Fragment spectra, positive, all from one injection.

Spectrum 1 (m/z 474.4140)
439.378|100 = C27H51O4+
401.218|59
456.379|42
438.368|31
362.194|30
365.341|29 = C24H45O2+
347.335|22
95.085|21 = C7H11+
457.265|20
433.299|18
Call: Best ion formula, uncertain: C27H56NO5+. Confidence 0.58. RT 9.1 min.

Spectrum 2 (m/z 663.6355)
645.626|100 = C42H81N2O2+
381.384|40 = C24H49N2O+
663.635|36 = precursor
364.350|13
100.112|5 = C6H14N+
564.448|4
217.161|4
419.355|3
629.480|3
381.325|2
Call: C42H83N2O3+; most likely C42H82N2O3 as [M+H]+. No structure assigned. Likely class: Fatty Acyls. Confidence 0.76. RT 9.3 min.
Ranked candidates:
- CCCCCCC(O)CCCCCCCCCCC(=O)NCCCCCCNC(=O)CCCCCCCCCCC(O)CCCCCC as [M+H-H2O]+ 0.06
- CCCCCCCCC=CCCCCCCCC(=O)NCCCCCCNC(=O)CCCCCCCCCCC(O)CCCCCC as [M+H]+ (in silico) 0.06
- not listed 0.88

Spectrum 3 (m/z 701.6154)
665.596|100 = C44H77N2O2+
384.326|39 = C26H42NO+
401.353|36 = C26H45N2O+
701.615|29 = precursor
683.606|18 = C44H79N2O3+
355.299|5 = C25H39O+
367.298|3
117.070|3
105.070|3
131.086|2
Call: Tentatively CCCCCCC(O)CCCCCCCCCCC(=O)NCc1cccc(CNC(=O)CCCCCCCCCCC(O)CCCCCC)c1 or a related isomer (C44H80N2O4, [M+H]+). Likely class: Fatty Acyls. Confidence 0.55. RT 9.1 min.
Ranked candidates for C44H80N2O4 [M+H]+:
- CCCCCCC(O)CCCCCCCCCCC(=O)NCc1cccc(CNC(=O)CCCCCCCCCCC(O)CCCCCC)c1 0.55
- CCCCCCC(O)CCCCCCCCCCC(=O)NCc1ccc(CNC(=O)CCCCCCCCCCC(O)CCCCCC)cc1 0.05
- not listed 0.40

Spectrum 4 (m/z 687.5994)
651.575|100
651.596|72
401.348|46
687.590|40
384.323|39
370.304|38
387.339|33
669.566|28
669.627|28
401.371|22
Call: Mass differences fit 2 H2O to 651.575. RT 9.1 min.

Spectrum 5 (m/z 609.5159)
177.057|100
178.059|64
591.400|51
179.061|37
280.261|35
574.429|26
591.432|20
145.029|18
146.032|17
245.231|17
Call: No confident match or formula. RT 9.2 min.

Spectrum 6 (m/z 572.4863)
554.476|100 = C33H64NO5+
572.480|48
300.286|21
536.457|21
282.280|18 = C18H36NO+
536.482|18
518.448|17
264.266|16 = C18H34N+
265.247|11
555.438|7
Call: Tentatively the lipid Cer 33:1;O5 (C33H65NO6, [M+H]+). This scan alone may not settle the call. Confidence 0.56. RT 9.1 min.

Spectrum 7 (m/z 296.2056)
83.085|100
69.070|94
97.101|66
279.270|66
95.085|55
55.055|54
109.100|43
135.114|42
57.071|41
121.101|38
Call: Ranked ion formulas (unconfirmed): C13H30NO6+, score 0.27. Fragments with one fitting formula: 97.101 C7H13+, 83.085 C6H11+, 69.070 C5H9+, 57.071 C4H9+, 55.055 C4H7+. RT 9.1 min.

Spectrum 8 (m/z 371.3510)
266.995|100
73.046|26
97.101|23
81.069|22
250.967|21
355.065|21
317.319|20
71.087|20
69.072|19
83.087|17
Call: Mass differences fit 3 H2O to 317.319. Fragments with one fitting formula: 97.101 C7H13+, 83.087 C6H11+, 71.087 C5H11+. RT 9.3 min.

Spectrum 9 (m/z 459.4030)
441.392|100 = C27H53O4+
349.345|21 = C24H45O+
423.378|13
331.336|9 = C24H43+
135.117|7 = C10H15+
71.087|7 = C5H11+
95.086|7 = C7H11+
97.102|6 = C7H13+
83.087|6 = C6H11+
69.072|6
Call: Likely the lipid MG 24:0;O (C27H54O5, [M+H]+). Confidence 0.70. RT 9.2 min.

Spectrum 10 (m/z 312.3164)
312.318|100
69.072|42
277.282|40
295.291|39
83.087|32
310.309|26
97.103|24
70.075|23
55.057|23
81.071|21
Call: Mass differences fit NH3 to 295.291. Fragments with one fitting formula: 83.087 C6H11+. RT 9.3 min.

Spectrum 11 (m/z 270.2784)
270.278|100 = precursor
46.032|11
57.071|11 = C4H9+
85.100|7 = C6H13+
43.059|6
71.087|6 = C5H11+
88.074|2
172.165|2
41.039|2 = C3H5+
Call: Best ion formula, uncertain: C17H36NO+. Confidence 0.89. RT 9.2 min.

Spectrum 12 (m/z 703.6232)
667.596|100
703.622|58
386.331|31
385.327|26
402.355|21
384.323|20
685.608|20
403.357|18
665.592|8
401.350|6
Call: Best ion formula, uncertain: C44H81N2O4+. The selected precursor is its M+2 isotope peak. RT 9.2 min.

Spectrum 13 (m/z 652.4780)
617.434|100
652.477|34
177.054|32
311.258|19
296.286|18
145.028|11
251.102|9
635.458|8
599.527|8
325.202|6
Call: The ion is C37H66NO8+. RT 9.1 min.

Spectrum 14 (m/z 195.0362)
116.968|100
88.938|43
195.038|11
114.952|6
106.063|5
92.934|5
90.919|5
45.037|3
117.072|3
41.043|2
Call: Reads as inorganic or metal-containing ion. Confidence 0.80. RT 9.1 min.

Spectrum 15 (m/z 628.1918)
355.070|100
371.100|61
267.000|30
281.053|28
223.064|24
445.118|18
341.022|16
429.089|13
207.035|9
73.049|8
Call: Unknown. RT 9.1 min.

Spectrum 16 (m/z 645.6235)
645.627|100 = precursor
381.382|50 = C24H49N2O+
364.355|13 = C24H46NO+
100.113|8 = C6H14N+
311.302|2
117.139|2
610.473|1
171.102|1
83.089|1
540.533|1
Call: Likely N-[6-[[(Z)-octadec-9-enoyl]amino]hexyl]octadec-9-enamide, CCCCCCCCC=CCCCCCCCC(=O)NCCCCCCNC(=O)CCCCCCCC=CCCCCCCCC or a close isomer (C42H80N2O2, [M+H]+). Confidence 0.73. RT 9.2 min.
Ranked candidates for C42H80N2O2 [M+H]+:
- N-[6-[[(Z)-octadec-9-enoyl]amino]hexyl]octadec-9-enamide, CCCCCCCCC=CCCCCCCCC(=O)NCCCCCCNC(=O)CCCCCCCC=CCCCCCCCC 0.73
- not listed 0.27

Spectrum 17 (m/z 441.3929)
441.392|100 = precursor
423.375|14
349.348|12 = C24H45O+
423.391|8
95.087|7
83.087|6 = C6H11+
97.102|6 = C7H13+
81.071|6 = C6H9+
69.072|5
149.132|4 = C11H17+
Call: The ion is C27H53O4+. Likely class: Glycerolipids. Confidence 0.99. RT 9.1 min.

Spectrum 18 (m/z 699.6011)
663.584|100 = C44H75N2O2+
384.325|26 = C26H42NO+
699.606|26 = precursor
399.339|20 = C26H43N2O+
401.356|19 = C26H45N2O+
382.316|16
681.602|14
681.572|6
681.538|6
365.287|5 = C26H37O+
Call: Best ion formula, uncertain: C44H79N2O4+. This ion alone may not settle the call. Confidence 0.58. RT 9.1 min.

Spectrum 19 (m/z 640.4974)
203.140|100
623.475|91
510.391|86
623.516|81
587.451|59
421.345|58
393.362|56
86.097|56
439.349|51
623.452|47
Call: Fragments with one fitting formula: 86.097 C5H12N+. RT 9.2 min.

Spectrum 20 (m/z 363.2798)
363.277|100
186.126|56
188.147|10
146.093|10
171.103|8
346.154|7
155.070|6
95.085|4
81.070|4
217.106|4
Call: The ion is C25H35N2+. This scan alone may not settle the call. RT 9.1 min.

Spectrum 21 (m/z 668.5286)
651.500|100 = C36H67N4O6+
421.343|44 = C25H45N2O3+
231.170|42 = C11H23N2O3+
538.427|42
310.311|36 = C20H40NO+
275.277|20
293.287|19
86.098|19
393.346|18
213.160|9 = C11H21N2O2+
Call: C36H70N5O6+; most likely C36H66N4O6 as [M+NH4]+. No structure assigned. This scan alone may not settle the call. Confidence 0.86. RT 9.3 min.

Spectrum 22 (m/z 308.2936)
95.086|100 = C7H11+
291.266|86 = C20H35O+
81.071|76
69.071|66 = C5H9+
308.293|58 = precursor
109.102|50 = C8H13+
83.086|46 = C6H11+
273.256|44 = C20H33+
55.057|41
67.055|35 = C5H7+
Call: C20H38NO+; most likely C20H37NO as [M+H]+. No structure assigned. Confidence 0.86. RT 9.1 min.

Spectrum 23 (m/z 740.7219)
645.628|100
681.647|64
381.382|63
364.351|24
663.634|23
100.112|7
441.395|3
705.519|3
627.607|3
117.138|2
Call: Mass differences fit C3H9N to 681.647. Fragments with one fitting formula: 100.112 C6H14N+. RT 9.2 min.

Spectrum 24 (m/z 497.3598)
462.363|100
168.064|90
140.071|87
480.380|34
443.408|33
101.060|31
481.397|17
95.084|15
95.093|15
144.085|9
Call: The ion is C27H54KO5+. This ion alone may not settle the call. RT 9.2 min.

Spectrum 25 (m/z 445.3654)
427.358|100 = C29H47O2+
247.241|22 = C18H31+
95.084|22
343.266|21 = C23H35O2+
133.103|18 = C10H13+
109.105|18
427.386|18
381.356|17
69.072|17
111.078|15
Call: Best ion formula, uncertain: C29H49O3+. This ion alone may not settle the call. Confidence 0.70. RT 9.1 min.

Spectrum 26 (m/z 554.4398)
251.199|100 = C16H27O2+
183.140|56 = C11H19O2+
269.213|40 = C16H29O3+
554.445|16 = precursor
81.073|14
215.179|14 = C16H23+
123.117|11 = C9H15+
80.050|11
95.085|10 = C7H11+
147.117|10 = C11H15+
Call: C32H60NO6+; most likely C32H56O6 as [M+NH4]+. No structure assigned. Confidence 0.72. RT 9.1 min.

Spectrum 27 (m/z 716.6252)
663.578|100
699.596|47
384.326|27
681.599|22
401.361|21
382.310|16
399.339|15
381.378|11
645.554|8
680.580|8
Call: Ranked ion formulas (unconfirmed): C44H82N3O4+, score 0.16. Mass differences fit NH3 to 699.596. RT 9.1 min.

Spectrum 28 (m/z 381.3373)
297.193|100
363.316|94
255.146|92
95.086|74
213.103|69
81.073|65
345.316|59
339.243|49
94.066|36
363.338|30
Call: Mass differences fit 2 H2O to 345.316. Fragments with one fitting formula: 95.086 C7H11+, 94.066 C6H8N+. RT 9.1 min.

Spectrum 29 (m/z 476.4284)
441.394|100 = C27H53O4+
423.381|14 = C27H51O3+
349.345|14 = C24H45O+
331.333|7 = C24H43+
83.086|3
97.102|3
95.085|3
109.103|3
149.133|3
135.116|3
Call: Likely the lipid MG 24:0;O (C27H54O5, [M+NH4]+). Confidence 0.75. RT 9.1 min.

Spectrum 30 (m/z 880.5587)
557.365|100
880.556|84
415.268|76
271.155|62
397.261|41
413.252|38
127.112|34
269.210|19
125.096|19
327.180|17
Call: Not annotated. RT 9.2 min.

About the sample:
Source given for the study: unidentified soil organisms
Instrument: TripleTOF 5600
Study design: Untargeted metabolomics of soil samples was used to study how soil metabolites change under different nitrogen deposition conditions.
Method: positive mode, TripleTOF 5600
Material: soil
Title: Nitrogen deposition soil samples
